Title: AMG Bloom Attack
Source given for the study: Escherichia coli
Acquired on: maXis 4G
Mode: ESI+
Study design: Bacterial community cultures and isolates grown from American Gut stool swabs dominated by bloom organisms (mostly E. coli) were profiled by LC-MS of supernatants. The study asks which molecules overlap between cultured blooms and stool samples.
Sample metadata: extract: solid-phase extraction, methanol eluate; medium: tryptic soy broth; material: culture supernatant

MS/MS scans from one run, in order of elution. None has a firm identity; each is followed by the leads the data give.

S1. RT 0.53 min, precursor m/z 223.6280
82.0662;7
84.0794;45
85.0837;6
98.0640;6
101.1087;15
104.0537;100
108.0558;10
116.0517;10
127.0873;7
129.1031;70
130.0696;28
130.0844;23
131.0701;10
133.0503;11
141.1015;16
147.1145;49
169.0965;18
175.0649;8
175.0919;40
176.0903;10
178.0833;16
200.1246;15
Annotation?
No formula scored well. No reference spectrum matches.

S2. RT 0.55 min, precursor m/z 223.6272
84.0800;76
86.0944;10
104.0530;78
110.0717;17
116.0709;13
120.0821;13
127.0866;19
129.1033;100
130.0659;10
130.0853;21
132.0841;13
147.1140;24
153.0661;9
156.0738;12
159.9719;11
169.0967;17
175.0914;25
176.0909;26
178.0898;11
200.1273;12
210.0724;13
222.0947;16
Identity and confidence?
No formula scored well. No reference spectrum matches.

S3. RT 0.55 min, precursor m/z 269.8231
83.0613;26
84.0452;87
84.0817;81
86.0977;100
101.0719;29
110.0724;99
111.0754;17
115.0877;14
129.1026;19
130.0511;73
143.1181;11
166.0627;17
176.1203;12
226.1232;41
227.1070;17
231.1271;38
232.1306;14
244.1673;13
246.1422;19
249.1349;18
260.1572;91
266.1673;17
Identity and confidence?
No formula scored well. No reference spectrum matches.

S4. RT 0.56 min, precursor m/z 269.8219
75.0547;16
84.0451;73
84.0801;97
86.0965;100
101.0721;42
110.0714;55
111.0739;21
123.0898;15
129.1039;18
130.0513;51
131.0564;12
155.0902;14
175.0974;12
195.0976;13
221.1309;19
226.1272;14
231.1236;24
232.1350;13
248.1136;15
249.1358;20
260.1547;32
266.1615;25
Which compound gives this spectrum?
No formula scored well. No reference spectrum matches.

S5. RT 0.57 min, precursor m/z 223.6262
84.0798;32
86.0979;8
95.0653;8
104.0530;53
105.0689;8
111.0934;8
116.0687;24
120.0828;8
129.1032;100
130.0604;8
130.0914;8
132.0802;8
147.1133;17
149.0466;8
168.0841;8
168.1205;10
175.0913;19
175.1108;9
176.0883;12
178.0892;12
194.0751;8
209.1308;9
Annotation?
No formula scored well. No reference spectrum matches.

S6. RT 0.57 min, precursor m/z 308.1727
98.0594;3 (C5H8NO+)
125.0708;6 (C6H9N2O+ loss of C8H13N3O2)
129.1020;1
136.0758;3 (C8H10NO+ loss of C6H12N4O2)
154.0765;1
166.0961;2 (C8H12N3O+ loss of C6H10N2O2)
167.1185;8 (C9H15N2O+ loss of C5H7N3O2)
195.1134;35 (C10H15N2O2+ loss of C4H7N3O)
196.1184;2
308.1730;100 (C14H22N5O3+ precursor)
What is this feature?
Likely formula C14H21N5O3 ([M+H]+, ion C14H22N5O3+).

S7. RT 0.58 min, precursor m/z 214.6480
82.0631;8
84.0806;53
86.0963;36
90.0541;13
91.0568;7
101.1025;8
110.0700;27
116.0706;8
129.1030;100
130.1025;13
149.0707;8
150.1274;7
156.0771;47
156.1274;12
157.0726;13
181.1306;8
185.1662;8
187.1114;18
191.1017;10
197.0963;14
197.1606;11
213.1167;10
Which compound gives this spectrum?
No formula scored well. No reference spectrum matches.

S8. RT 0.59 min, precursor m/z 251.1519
81.0421;2
82.0541;6
84.0442;4 (C4H6NO+ loss of C8H13N3O)
84.0785;4
86.0970;8 (C5H12N+ loss of C7H7N3O2)
87.0978;2
110.0723;37
120.0807;4 (C8H10N+ loss of C4H9N3O2)
121.0410;2 (C6H5N2O+ loss of C6H14N2O)
123.0554;2 (C6H7N2O+ loss of C6H12N2O)
129.0979;6
166.0624;7 (C7H8N3O2+ loss of C5H11N)
172.1203;3
176.1255;2
178.1336;12 (C10H16N3+ loss of C2H3NO2)
194.1285;2 (C10H16N3O+ loss of C2H3NO)
195.1128;2 (C10H15N2O2+ loss of C2H4N2)
205.1439;5 (C11H17N4+ loss of CH2O2)
223.1563;10 (C11H19N4O+ loss of CO)
224.1596;3
224.2445;3
251.1507;100 (C12H19N4O2+ precursor)
Identity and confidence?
Tentative composition C12H19N4O2+.

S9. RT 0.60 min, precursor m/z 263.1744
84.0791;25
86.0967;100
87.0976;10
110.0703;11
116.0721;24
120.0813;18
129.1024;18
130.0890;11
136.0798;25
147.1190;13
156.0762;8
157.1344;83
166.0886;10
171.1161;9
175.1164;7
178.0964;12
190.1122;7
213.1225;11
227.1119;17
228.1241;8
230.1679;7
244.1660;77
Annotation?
By mass alone: 157.1344 C8H17N2O+, 120.0813 C8H10N+, 86.0967 C5H12N+, 84.0791 C5H10N+. No formula scored well. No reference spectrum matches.

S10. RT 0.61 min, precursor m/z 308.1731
84.0814;5 (C5H10N+)
86.0956;6 (C5H12N+)
88.0384;3 (C3H6NO2+)
98.0605;7 (C5H8NO+)
99.0592;2
110.0727;2
125.0721;9 (C6H9N2O+ loss of C8H13N3O2)
129.1027;2
136.0779;4
156.0815;3 (C11H10N+ loss of C3H12N4O3)
157.1305;2
159.0764;3 (C6H11N2O3+ loss of C8H11N3)
166.0975;3 (C8H12N3O+ loss of C6H10N2O2)
167.1169;23 (C9H15N2O+ loss of C5H7N3O2)
195.0600;2
195.1139;57 (C10H15N2O2+ loss of C4H7N3O)
261.1057;2
272.1069;2
278.9437;2
283.0651;2
289.1459;2
308.1726;100 (C14H22N5O3+ precursor)
Identity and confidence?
Likely formula C14H21N5O3 ([M+H]+, ion C14H22N5O3+).

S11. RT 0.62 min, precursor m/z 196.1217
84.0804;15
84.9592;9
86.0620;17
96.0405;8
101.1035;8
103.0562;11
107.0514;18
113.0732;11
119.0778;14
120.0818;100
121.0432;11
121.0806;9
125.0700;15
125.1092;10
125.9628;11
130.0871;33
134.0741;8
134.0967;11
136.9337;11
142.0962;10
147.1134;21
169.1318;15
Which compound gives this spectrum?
By mass alone: 134.0967 C9H12N+. No formula scored well. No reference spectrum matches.

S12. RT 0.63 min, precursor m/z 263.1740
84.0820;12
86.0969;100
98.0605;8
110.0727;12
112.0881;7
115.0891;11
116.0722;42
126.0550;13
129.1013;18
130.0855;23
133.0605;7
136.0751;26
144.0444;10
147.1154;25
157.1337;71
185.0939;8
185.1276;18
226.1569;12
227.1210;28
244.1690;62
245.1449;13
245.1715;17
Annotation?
Losses from the precursor: C6H6 to 185.1276. By mass alone: 86.0969 C5H12N+, 84.0820 C5H10N+. No formula scored well. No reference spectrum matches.

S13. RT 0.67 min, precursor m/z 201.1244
81.0710;3 (C6H9+ loss of C3H8N2O3)
86.0973;73 (C5H12N+ loss of C4H5NO3)
88.0381;3 (C3H6NO2+ loss of C6H11NO)
97.0776;3
110.0901;3
111.0821;4
114.0376;7
114.0914;18 (C6H12NO+ loss of C3H5NO2)
124.0634;4
128.1069;9 (C7H14NO+ loss of C2H3NO2)
128.9521;5
141.0948;4
143.1177;4 (C7H15N2O+ loss of C2H2O2)
153.1039;5
156.1026;4 (C8H14NO2+ loss of CH3NO)
157.1325;4 (C8H17N2O+ loss of CO2)
172.0692;4
173.1297;62 (C8H17N2O2+ loss of CO)
175.1312;3
183.1116;8 (C9H15N2O2+ loss of H2O)
189.0237;3
201.1239;100 (C9H17N2O3+ precursor)
Which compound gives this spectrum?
Likely formula C9H16N2O3 ([M+H]+, ion C9H17N2O3+).
Chance of each structure for C9H16N2O3 [M+H]+: CC(C)CC1N=C(O)C(CO)N=C1O: 0.29; something else: 0.71

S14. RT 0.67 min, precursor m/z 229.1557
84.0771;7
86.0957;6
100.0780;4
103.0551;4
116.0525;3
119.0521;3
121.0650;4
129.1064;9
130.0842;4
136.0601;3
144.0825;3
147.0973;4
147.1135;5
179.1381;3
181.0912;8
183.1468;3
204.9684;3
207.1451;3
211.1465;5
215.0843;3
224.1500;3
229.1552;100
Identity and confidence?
Composition C11H21N2O3+; not identified further. This scan alone may not settle the call.

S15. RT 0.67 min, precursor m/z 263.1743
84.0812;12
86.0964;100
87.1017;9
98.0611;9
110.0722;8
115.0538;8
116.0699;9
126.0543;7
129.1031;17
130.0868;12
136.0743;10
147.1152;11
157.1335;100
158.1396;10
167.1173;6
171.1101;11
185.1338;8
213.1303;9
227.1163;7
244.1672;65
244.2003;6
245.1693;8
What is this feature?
By mass alone: 116.0699 C5H10NO2+, 98.0611 C5H8NO+, 86.0964 C5H12N+, 84.0812 C5H10N+. No formula scored well. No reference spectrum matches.

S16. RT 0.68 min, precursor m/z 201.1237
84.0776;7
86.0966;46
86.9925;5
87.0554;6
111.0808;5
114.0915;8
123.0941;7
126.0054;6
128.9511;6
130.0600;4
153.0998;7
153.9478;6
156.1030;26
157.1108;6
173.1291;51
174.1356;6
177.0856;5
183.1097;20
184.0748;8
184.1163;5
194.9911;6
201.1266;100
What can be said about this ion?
Losses from the precursor: CO to 173.1291, CH3NO to 156.1030. Candidate ion formulas, none certain: C9H17N2O3+ (46% of fragment height). Top candidate: [M+H]+ of C9H16N2O3. If C9H17N2O3+: assigned ions: 173.1291 C8H17N2O2+, 156.1030 C8H14NO2+, 114.0915 C6H12NO+, 111.0808 C7H11O+, 87.0554 C3H7N2O+, 86.0966 C5H12N+. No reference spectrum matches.

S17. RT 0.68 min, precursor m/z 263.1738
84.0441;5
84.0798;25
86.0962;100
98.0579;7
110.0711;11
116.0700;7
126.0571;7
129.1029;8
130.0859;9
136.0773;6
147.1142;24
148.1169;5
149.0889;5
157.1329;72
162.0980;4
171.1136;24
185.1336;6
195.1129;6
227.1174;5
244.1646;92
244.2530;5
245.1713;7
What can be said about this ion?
By mass alone: 116.0700 C5H10NO2+, 86.0962 C5H12N+, 84.0798 C5H10N+. No formula scored well. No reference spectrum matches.

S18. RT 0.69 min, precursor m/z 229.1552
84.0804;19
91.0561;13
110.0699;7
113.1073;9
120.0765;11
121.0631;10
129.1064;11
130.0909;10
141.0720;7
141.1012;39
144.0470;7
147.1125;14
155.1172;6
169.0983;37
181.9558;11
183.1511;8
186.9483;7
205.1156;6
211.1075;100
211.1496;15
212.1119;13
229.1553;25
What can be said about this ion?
Likely formula C11H20N2O3 ([M+H]+, ion C11H21N2O3+). Some main peaks are unassigned, so the spectrum may be mixed.

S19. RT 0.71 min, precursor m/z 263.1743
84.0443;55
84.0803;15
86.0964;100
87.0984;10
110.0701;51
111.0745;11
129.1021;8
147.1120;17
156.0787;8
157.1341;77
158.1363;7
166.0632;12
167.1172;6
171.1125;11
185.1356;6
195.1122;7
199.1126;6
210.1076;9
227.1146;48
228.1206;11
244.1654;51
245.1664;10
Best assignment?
By mass alone: 86.0964 C5H12N+, 84.0803 C5H10N+. Candidate ion formulas, none certain: C15H23N2O2+ (53% of fragment height). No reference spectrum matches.

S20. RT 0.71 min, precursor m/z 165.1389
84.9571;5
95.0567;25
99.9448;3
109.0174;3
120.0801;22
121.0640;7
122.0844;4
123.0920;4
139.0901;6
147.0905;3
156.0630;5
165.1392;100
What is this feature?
Composition C10H17N2+; not identified further. This scan alone may not settle the call.

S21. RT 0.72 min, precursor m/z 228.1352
85.0398;6 (C3H5N2O+ loss of C7H13NO2)
86.0968;5 (C5H12N+ loss of C5H6N2O3)
113.1077;10 (C6H13N2+ loss of C4H5NO3)
141.1030;34 (C7H13N2O+ loss of C3H5NO2)
169.0980;20 (C8H13N2O2+ loss of C2H5NO)
211.1087;100 (C10H15N2O3+ loss of NH3)
212.1112;11
228.1325;5 (C10H18N3O3+ precursor)
What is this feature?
Likely formula C10H17N3O3 ([M+H]+, ion C10H18N3O3+). Likely class: Carboxylic acids and derivatives.
Chance of each structure for C10H17N3O3 [M+H]+: Cordycedipeptide A, CCC(C)C1NC(=O)C(CC(N)=O)NC1=O: 0.39; CC(C)CC1NC(=O)C(CC(N)=O)NC1=O: 0.20; something else: 0.41

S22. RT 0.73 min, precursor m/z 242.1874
84.0805;22 (C5H10N+ loss of C7H14N2O2)
85.0380;8 (C3H5N2O+ loss of C9H19NO)
86.0976;18 (C5H12N+ loss of C7H12N2O2)
96.0825;10
104.0523;4
109.0779;3
110.0691;15
112.0774;4
113.0373;6 (C9H5+ loss of C3H19N3O2)
129.1014;8 (C6H13N2O+ loss of C6H11NO)
141.1027;17 (C7H13N2O+ loss of C5H11NO)
152.1429;6 (C10H18N+ loss of C2H6N2O2)
156.0744;4
166.0603;4
169.1069;4
170.1058;7
197.1649;14 (C11H21N2O+ loss of CH3NO)
211.1158;6
225.0973;3
225.1609;99 (C12H21N2O2+ loss of NH3)
226.1647;13
242.1864;100 (C12H24N3O2+ precursor)
What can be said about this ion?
Tentative composition C12H24N3O2+. This scan alone may not settle the call.
Chance of each structure: H-Lys-Leu-OH, CC(C)CC(NC(=O)C(N)CCCCN)C(=O)O as [M+H-H2O]+: 0.22; 3-(4-aminobutyl)-6-(2-methylpropyl)piperazine-2,5-dione, CC(C)CC1NC(=O)C(CCCCN)NC1=O as [M+H]+: 0.03; something else: 0.75
